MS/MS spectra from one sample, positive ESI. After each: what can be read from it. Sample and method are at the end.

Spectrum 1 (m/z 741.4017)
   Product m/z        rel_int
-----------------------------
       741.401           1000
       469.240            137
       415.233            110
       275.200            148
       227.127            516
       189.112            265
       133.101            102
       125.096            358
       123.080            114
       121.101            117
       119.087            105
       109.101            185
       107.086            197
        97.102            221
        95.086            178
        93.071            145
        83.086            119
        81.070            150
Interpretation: By mass alone: 109.101 C8H13+, 107.086 C8H11+, 97.102 C7H13+, 95.086 C7H11+, 83.086 C6H11+, 81.070 C6H9+. Observed at 5.2 min.

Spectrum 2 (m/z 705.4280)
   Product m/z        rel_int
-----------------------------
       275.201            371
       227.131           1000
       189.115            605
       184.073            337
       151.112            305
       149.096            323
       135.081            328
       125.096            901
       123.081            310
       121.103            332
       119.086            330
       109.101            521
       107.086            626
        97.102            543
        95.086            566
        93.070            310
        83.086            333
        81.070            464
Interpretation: By mass alone: 151.112 C10H15O+, 119.086 C9H11+, 109.101 C8H13+, 107.086 C8H11+, 97.102 C7H13+, 95.086 C7H11+, 93.070 C7H9+, 83.086 C6H11+, 81.070 C6H9+. Observed at 5.2 min.

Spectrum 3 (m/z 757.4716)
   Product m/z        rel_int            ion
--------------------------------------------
       757.470           1000 C38H70NaO13+ (precursor)
       227.127            213    C12H19O4+
       189.112            102     C9H17O4+
       149.096             48
       139.075             47     C8H11O2+
       133.086             74
       125.096            132
       123.081             55
       121.101             45
       121.065             43       C8H9O+
       109.101             62       C8H13+
       107.086             76       C8H11+
        97.102             88       C7H13+
        95.086             83       C7H11+
        93.070             58        C7H9+
        89.060            121      C4H9O2+
        87.045             58      C4H7O2+
        81.070             56        C6H9+
Interpretation: Best ion formula, uncertain: C38H70NaO13+. Another ion of the same compound would help confirm this. Observed at 5.2 min.

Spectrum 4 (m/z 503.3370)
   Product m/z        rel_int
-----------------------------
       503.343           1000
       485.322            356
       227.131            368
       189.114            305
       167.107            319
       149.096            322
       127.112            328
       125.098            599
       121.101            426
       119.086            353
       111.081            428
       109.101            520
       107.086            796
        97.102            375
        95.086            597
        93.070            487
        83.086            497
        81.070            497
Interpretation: By mass alone: 127.112 C8H15O+, 119.086 C9H11+, 111.081 C7H11O+, 109.101 C8H13+, 107.086 C8H11+, 97.102 C7H13+, 95.086 C7H11+, 93.070 C7H9+, 83.086 C6H11+, 81.070 C6H9+. Observed at 5.2 min.

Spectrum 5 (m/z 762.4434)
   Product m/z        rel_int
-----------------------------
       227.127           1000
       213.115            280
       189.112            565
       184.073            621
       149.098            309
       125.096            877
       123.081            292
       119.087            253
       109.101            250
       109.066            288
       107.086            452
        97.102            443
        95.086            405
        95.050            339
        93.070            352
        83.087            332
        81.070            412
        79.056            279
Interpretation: By mass alone: 109.101 C8H13+, 107.086 C8H11+, 97.102 C7H13+, 95.086 C7H11+, 93.070 C7H9+, 81.070 C6H9+. Observed at 4.9 min.

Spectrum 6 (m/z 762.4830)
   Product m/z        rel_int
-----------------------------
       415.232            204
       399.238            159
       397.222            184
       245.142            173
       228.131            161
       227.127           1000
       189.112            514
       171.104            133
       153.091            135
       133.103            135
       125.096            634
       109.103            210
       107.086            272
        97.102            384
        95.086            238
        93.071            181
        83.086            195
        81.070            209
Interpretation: By mass alone: 107.086 C8H11+, 97.102 C7H13+, 95.086 C7H11+, 83.086 C6H11+, 81.070 C6H9+. Observed at 5.1 min.

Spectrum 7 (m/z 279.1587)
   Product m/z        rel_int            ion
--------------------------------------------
       167.034             57      C8H7O4+
       151.112             35
       150.027            101
       149.023           1000      C8H5O3+
       135.117             39
       133.101             40
       133.065             34
       123.117             37
       121.101             43
       119.087             34
       109.101             63       C8H13+
       109.065             31
       107.086             55       C8H11+
        99.081             26
        95.086            118       C7H11+
        93.070             52        C7H9+
        83.086             27
        81.070            115        C6H9+
Interpretation: C16H23O4+; most likely C16H22O4 as [M+H]+. No structure assigned. Likely class: Benzene and substituted derivatives. Observed at 5.2 min.
Structure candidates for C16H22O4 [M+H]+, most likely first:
- Diisobutyl phthalate, CC(C)COC(=O)c1ccccc1C(=O)OCC(C)C, p=13%
- Di-tert-butyl phthalate, CC(C)(C)OC(=O)c1ccccc1C(=O)OC(C)(C)C, p=6%
- Dibutyl phthalate, CCCCOC(=O)c1ccccc1C(=O)OCCCC, p=6%
- di-sec-butyl phthalate, CCC(C)OC(=O)c1ccccc1C(=O)OC(C)CC, p=5%
- MEHP, CCCCC(CC)COC(=O)c1ccccc1C(=O)O, p=3%
- none of these, p=67%

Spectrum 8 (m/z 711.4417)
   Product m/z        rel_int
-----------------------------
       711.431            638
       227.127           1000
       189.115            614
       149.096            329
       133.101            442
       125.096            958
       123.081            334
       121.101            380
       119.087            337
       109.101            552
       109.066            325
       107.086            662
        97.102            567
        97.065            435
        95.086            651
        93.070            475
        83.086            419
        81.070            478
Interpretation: Formula candidates: C37H63N2O11+ (92% of fragment height). By mass alone: 109.101 C8H13+, 107.086 C8H11+, 97.102 C7H13+, 97.065 C6H9O+, 95.086 C7H11+, 93.070 C7H9+, 83.086 C6H11+, 81.070 C6H9+. Observed at 5.2 min.

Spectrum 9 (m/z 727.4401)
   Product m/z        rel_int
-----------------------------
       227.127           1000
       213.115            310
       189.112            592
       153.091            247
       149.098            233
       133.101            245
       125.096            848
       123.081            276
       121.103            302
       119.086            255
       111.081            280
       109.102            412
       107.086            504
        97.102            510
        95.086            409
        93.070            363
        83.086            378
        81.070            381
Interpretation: Formula candidates: C42H63O10+ (83% of fragment height). The first would be C42H62O10 as [M+H]+. Assuming C42H63O10+: main product ions: 227.127 C12H19O4+, 189.112 C9H17O4+, 119.086 C9H11+, 111.081 C7H11O+, 109.102 C8H13+, 107.086 C8H11+, 97.102 C7H13+, 95.086 C7H11+, 93.070 C7H9+, 83.086 C6H11+, 81.070 C6H9+. Observed at 5.1 min.

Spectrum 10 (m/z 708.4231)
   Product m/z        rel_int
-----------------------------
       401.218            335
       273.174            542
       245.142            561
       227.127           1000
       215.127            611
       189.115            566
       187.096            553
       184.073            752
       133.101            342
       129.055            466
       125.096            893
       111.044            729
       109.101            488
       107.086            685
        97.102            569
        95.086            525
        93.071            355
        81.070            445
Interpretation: By mass alone: 129.055 C6H9O3+, 111.044 C6H7O2+, 109.101 C8H13+, 107.086 C8H11+, 97.102 C7H13+, 95.086 C7H11+, 81.070 C6H9+. Observed at 5.1 min.

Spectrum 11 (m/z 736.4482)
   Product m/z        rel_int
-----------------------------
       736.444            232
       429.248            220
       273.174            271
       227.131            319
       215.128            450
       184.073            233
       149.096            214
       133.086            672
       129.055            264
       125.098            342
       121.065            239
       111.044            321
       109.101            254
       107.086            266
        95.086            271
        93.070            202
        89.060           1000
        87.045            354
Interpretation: Formula candidates: C36H66NO14+ (90% of fragment height). By mass alone: 129.055 C6H9O3+, 121.065 C8H9O+, 111.044 C6H7O2+, 109.101 C8H13+, 107.086 C8H11+, 95.086 C7H11+, 93.070 C7H9+, 89.060 C4H9O2+, 87.045 C4H7O2+. Commonly read as 89.060 (polyethylene glycol unit), though other structures fit. Observed at 5.2 min.

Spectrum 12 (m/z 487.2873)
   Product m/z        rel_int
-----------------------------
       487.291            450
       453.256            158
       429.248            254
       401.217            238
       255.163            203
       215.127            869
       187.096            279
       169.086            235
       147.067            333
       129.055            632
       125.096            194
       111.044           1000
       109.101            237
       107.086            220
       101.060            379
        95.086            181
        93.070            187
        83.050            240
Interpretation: By mass alone: 129.055 C6H9O3+, 111.044 C6H7O2+, 109.101 C8H13+, 107.086 C8H11+, 101.060 C5H9O2+, 95.086 C7H11+, 93.070 C7H9+, 83.050 C5H7O+. Observed at 4.6 min.

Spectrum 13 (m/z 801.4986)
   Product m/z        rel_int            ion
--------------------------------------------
       801.497           1000 C40H74NaO14+ (precursor)
       227.128            203    C12H19O4+
       189.112             92     C9H17O4+
       149.096             64
       133.103             62
       133.086            123
       125.096            146
       123.081             68
       121.103             70
       119.086             60       C9H11+
       109.101             92       C8H13+
       107.086            104       C8H11+
        97.102             90       C7H13+
        95.086             95       C7H11+
        93.070             79        C7H9+
        89.060            200      C4H9O2+
        87.045             82
        81.070             99        C6H9+
Interpretation: C40H74NaO14+; most likely C40H74O14 as [M+Na]+. No structure assigned. Another ion of the same compound would help confirm this. Observed at 5.2 min.

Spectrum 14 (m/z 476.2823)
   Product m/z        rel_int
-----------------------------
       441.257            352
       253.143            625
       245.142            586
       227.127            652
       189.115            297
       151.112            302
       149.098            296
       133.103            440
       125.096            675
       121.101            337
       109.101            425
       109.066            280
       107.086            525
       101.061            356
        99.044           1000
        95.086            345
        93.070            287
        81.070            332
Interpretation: By mass alone: 151.112 C10H15O+, 109.101 C8H13+, 107.086 C8H11+, 99.044 C5H7O2+, 95.086 C7H11+, 93.070 C7H9+, 81.070 C6H9+. Observed at 4.5 min.

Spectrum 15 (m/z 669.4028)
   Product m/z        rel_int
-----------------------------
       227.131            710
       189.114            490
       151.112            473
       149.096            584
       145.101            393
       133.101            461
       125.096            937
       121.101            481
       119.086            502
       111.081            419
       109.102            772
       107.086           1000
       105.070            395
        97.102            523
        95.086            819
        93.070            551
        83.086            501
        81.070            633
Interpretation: By mass alone: 151.112 C10H15O+, 145.101 C11H13+, 119.086 C9H11+, 111.081 C7H11O+, 109.102 C8H13+, 107.086 C8H11+, 105.070 C8H9+, 97.102 C7H13+, 95.086 C7H11+, 93.070 C7H9+, 83.086 C6H11+, 81.070 C6H9+. Observed at 5.2 min.

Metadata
Listed for the study as a whole: Homo sapiens, environmental samples
Instrument: Orbitrap (Q-Exactive)
Study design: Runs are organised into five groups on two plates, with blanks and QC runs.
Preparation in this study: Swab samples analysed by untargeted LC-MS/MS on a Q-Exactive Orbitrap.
Material: swab
